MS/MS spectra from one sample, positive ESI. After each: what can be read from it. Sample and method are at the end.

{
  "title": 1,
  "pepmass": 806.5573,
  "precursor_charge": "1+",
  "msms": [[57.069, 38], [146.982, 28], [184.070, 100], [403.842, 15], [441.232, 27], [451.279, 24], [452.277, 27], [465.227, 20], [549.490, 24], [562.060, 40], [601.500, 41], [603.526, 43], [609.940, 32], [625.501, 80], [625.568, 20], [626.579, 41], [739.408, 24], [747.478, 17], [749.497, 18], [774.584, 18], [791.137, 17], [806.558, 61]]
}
Tentative composition C46H81NO8P+. A better scan would help confirm this. RT 12.7 min. Energy setting: 20.

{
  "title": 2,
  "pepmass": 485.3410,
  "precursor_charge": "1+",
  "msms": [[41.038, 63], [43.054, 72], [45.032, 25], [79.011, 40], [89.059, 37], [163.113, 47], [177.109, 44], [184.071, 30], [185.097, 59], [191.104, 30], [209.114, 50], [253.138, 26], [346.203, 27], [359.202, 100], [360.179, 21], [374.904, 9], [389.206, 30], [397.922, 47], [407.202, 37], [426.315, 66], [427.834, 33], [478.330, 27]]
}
Small ions: 89.059 C4H9O2+, 45.032 C2H5O+, 43.054 C3H7+, 41.038 C3H5+. Commonly read as 89.059 (polyethylene glycol unit), though other structures fit. RT 12.7 min. Energy setting: 20.

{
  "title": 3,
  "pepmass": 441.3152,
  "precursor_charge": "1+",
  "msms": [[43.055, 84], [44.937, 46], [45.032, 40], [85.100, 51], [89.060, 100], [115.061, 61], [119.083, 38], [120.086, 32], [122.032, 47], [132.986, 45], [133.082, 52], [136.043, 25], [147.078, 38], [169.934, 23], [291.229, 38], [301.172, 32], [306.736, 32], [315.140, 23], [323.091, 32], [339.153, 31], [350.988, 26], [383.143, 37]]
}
Small ions: 89.060 C4H9O2+, 85.100 C6H13+, 45.032 C2H5O+, 43.055 C3H7+. Commonly read as 89.060 (polyethylene glycol unit), though other structures fit. RT 12.7 min. Energy setting: 20.

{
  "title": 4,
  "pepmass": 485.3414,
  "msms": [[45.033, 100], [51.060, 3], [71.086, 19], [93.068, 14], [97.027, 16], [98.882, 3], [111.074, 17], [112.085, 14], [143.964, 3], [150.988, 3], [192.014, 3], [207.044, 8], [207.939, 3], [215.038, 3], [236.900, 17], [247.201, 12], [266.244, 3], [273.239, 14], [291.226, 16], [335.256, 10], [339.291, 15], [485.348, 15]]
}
Small ions: 71.086 C5H11+, 45.033 C2H5O+. RT 12.8 min. Energy setting: 20.

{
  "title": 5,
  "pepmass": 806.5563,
  "msms": [[46.977, 6], [146.978, 46], [184.071, 100, "C5H15NO4P+"], [185.078, 31, "C9H13O4+"], [214.128, 24], [238.898, 7], [275.053, 27], [432.178, 10], [603.521, 24], [604.537, 16], [620.519, 27], [625.503, 22], [625.521, 18], [625.560, 27], [626.576, 46], [629.162, 12], [653.603, 37], [727.099, 16], [750.572, 14, "C44H81NO6P+ (loss of C2O2)"], [751.500, 19], [780.542, 50, "C44H79NO8P+ (loss of C2H2)"], [806.560, 42, "C46H81NO8P+ precursor"]]
}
A weak lead: PC 38:6, C46H80NO8P, [M+H]+. A better scan would help confirm this. (p = 0.64). RT 12.8 min. Energy setting: 20.

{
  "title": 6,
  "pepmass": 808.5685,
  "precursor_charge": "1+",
  "msms": [[44.048, 13, "C2H6N+"], [146.980, 12, "C2H5NaO4P+"], [184.071, 100], [262.246, 12], [369.011, 8], [403.068, 12], [447.337, 8], [587.583, 8], [599.122, 9], [603.525, 13], [623.498, 9], [625.502, 7], [626.509, 8], [626.573, 24], [627.516, 7], [627.586, 11], [750.569, 16], [782.558, 7], [786.560, 10], [789.286, 9], [806.557, 27], [808.565, 29]]
}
Tentative composition C44H84NNaO8P+. Another ion of the same compound would help confirm this. (p = 0.58). RT 12.8 min. Energy setting: 20.

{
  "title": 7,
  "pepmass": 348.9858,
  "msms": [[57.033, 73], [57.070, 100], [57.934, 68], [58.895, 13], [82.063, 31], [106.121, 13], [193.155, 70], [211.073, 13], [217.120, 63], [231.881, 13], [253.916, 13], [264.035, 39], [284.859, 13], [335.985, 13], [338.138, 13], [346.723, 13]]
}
Small ions: 57.070 C4H9+, 57.033 C3H5O+. RT 12.8 min. Energy setting: 20.

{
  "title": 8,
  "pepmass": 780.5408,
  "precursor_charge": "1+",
  "msms": [[55.053, 17, "C4H7+"], [109.100, 23, "C8H13+"], [146.979, 56], [146.992, 20], [184.071, 57], [268.137, 14], [322.341, 16], [369.796, 18], [419.161, 16], [558.555, 13], [575.500, 19], [577.518, 8], [593.541, 14], [596.493, 12], [599.553, 8], [641.581, 8, "C41H78NaO3+"], [691.682, 9], [721.464, 14], [722.475, 9, "C38H70NNaO8P+ (loss of C4H10)"], [722.520, 12], [758.570, 7], [780.540, 100, "C42H80NNaO8P+ precursor"]]
}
Tentative composition C42H80NNaO8P+. Class: Glycerophospholipids. A better scan would help confirm this. (p = 0.90). RT 12.8 min. Energy setting: 20.

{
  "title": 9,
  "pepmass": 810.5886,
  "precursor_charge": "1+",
  "msms": [[45.033, 5, "C2H5O+"], [57.070, 4, "C4H9+"], [60.079, 5, "C3H10N+"], [98.982, 4, "H4O4P+"], [124.999, 4, "C2H6O4P+"], [146.979, 4], [184.071, 100, "C5H15NO4P+"], [185.042, 4], [185.074, 4], [207.997, 4], [411.100, 4], [449.233, 4], [506.352, 4], [528.337, 4], [604.528, 7, "C38H70NO4+"], [626.571, 4], [627.516, 4], [715.289, 4], [782.549, 4], [792.411, 3], [808.578, 29], [810.585, 19]]
}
Likely formula C46H84NO8P ([M+H]+, ion C46H85NO8P+). Class: Glycerophospholipids. A better scan would help confirm this. (p = 0.84). RT 12.8 min. Energy setting: 20.

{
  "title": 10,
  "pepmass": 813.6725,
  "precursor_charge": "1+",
  "msms": [[60.080, 3], [124.998, 4], [126.055, 3], [184.070, 100, "C5H15NO4P+"], [184.108, 3], [184.977, 2], [185.074, 6], [187.081, 2], [614.605, 2], [629.533, 1], [630.550, 1], [652.598, 2], [741.105, 1], [766.129, 1], [770.115, 1], [800.515, 1], [807.630, 1], [811.522, 1], [811.593, 5], [811.660, 6], [813.675, 25, "C47H94N2O6P+ precursor"]]
}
Probably SM 42:2;O2, C47H93N2O6P, as [M+H]+. (p = 0.90). RT 12.8 min. Energy setting: 20.

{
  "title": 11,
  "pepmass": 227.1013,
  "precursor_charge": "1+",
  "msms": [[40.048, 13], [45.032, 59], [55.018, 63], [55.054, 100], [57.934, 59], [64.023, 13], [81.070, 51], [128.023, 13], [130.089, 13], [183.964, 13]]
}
Small ions: 81.070 C6H9+, 55.054 C4H7+, 55.018 C3H3O+, 45.032 C2H5O+. The spectrum may be mixed. RT 12.8 min. Energy setting: 20.

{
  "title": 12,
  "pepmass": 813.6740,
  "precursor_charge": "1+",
  "msms": [[86.093, 1], [124.993, 2], [160.096, 2], [166.061, 3], [184.071, 100, "C5H15NO4P+"], [185.074, 3], [227.020, 1], [264.263, 1], [439.147, 1], [465.227, 1], [518.224, 2], [570.519, 2], [627.547, 2], [724.587, 2], [766.691, 1], [779.790, 3], [795.555, 2], [796.667, 2], [804.914, 2], [811.591, 3], [811.653, 5], [813.672, 26, "C47H94N2O6P+ precursor"]]
}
Probably SM 42:2;O2, C47H93N2O6P, as [M+H]+. (p = 0.89). RT 12.8 min. Energy setting: 20.

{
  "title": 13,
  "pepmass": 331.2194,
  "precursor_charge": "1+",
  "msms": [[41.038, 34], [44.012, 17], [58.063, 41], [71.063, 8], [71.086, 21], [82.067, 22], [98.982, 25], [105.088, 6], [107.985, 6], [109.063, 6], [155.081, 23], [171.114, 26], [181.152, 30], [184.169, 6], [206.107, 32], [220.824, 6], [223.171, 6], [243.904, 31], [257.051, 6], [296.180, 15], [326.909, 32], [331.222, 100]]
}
Small ions: 82.067 C5H8N+, 71.086 C5H11+, 58.063 C3H8N+, 41.038 C3H5+. RT 12.8 min. Energy setting: 20.

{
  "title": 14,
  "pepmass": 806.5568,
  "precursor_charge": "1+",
  "msms": [[86.095, 16, "C5H12N+"], [126.002, 10], [146.978, 31], [184.072, 100, "C5H15NO4P+"], [219.171, 19, "C15H23O+"], [264.264, 10, "C18H34N+"], [272.138, 12, "C13H23NO3P+"], [339.283, 10], [580.847, 11], [619.561, 20], [622.545, 14], [623.491, 20], [624.571, 18, "C42H74NO2+"], [625.506, 10], [626.578, 13], [630.808, 13], [647.248, 10], [652.581, 19], [749.478, 16], [804.447, 13], [804.593, 14], [806.557, 14, "C46H81NO8P+ precursor"]]
}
A weak lead: PC 38:6, C46H80NO8P, [M+H]+. A better scan would help confirm this. (p = 0.68). RT 12.8 min. Energy setting: 20.

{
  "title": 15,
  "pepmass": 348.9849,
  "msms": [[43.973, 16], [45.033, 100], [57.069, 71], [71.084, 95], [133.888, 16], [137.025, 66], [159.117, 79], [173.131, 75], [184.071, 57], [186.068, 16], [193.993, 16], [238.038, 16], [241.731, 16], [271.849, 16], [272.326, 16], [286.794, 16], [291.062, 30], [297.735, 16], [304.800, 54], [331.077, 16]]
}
Small ions: 71.084 C5H11+, 57.069 C4H9+, 45.033 C2H5O+. RT 12.8 min. Energy setting: 20.

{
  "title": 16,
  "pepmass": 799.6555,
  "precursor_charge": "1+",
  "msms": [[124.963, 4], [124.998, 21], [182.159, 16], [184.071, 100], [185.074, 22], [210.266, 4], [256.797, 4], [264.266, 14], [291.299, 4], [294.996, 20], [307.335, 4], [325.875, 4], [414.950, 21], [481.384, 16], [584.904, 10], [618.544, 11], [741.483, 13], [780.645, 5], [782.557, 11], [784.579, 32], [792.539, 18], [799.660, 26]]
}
Tentative composition C46H92N2O6P+. A better scan would help confirm this. RT 12.8 min. Energy setting: 20.

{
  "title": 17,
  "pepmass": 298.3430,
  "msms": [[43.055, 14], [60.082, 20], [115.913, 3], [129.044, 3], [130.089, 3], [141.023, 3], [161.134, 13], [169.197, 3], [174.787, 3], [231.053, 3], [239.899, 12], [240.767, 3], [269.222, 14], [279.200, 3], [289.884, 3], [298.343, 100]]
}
Small ions: 60.082 C3H10N+, 43.055 C3H7+. RT 12.8 min. Energy setting: 20.

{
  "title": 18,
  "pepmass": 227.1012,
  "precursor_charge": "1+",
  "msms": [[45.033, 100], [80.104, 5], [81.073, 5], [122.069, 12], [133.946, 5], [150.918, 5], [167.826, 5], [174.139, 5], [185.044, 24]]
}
Small ions: 45.033 C2H5O+. Tentative formulas, best first: C10H15N2O4+ (43% of fragment height). RT 12.8 min. Energy setting: 20.

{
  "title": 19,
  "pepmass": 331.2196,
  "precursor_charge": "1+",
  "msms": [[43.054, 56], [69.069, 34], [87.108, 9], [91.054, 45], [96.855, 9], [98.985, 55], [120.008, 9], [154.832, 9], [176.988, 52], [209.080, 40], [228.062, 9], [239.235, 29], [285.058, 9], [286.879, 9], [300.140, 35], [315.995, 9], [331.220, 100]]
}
Small ions: 69.069 C5H9+, 43.054 C3H7+. RT 12.8 min. Energy setting: 20.

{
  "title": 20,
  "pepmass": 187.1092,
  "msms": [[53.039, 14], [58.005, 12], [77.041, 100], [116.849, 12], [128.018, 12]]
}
Ion formula C13H15O+; adduct and structure open. A better scan would help confirm this. Much of the strong signal is not assigned to this ion. RT 12.8 min. Energy setting: 20.

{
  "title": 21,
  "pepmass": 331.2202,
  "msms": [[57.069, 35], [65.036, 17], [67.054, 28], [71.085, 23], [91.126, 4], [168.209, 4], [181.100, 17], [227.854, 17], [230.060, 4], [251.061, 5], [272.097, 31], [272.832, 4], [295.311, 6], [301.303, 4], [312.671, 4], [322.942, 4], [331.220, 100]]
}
Tentative composition C16H31N2O5+. The call may need more than this one scan. RT 12.8 min. Energy setting: 20.

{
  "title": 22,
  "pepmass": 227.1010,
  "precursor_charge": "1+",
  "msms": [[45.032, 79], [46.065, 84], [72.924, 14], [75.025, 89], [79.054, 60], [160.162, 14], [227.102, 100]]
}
Small ions: 46.065 C2H8N+, 45.032 C2H5O+. RT 12.8 min. Energy setting: 20.

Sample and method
Organism or sample type: Homo sapiens
Mass spectrometer: Bruker TIMS tof MS
Study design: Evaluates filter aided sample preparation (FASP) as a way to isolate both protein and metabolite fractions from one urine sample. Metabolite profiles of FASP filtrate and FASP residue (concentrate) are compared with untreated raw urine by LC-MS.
Run details: extract: FASP filtrate; material: urine; sample source: Urine; factor: Metabolite peak Area; chromatography: Reversed phase; Bruker Intensity Solo 1.8 C18-2 (2.1 × 100 mm 1.8 μm 90 Å)
Title: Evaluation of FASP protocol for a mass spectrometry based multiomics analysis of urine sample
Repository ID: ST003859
